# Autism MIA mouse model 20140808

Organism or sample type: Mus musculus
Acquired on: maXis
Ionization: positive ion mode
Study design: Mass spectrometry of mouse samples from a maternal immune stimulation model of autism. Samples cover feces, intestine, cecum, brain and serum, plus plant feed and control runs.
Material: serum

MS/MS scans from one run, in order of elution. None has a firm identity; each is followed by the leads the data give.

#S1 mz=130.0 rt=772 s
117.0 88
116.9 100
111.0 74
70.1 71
Likely inorganic or metal-containing ion. (p = 0.65)

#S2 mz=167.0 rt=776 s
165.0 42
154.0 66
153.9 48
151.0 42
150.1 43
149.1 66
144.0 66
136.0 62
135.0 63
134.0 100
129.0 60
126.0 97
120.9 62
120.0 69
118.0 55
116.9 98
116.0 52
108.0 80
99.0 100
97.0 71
Likely inorganic or metal-containing ion. (p = 0.65)

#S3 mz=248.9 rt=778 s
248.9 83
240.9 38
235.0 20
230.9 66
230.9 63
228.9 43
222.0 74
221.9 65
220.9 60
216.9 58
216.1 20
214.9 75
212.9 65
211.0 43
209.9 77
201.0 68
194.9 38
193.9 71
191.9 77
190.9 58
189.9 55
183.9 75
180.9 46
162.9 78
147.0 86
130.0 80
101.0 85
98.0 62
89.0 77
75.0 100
Likely inorganic or metal-containing ion. (p = 0.65)
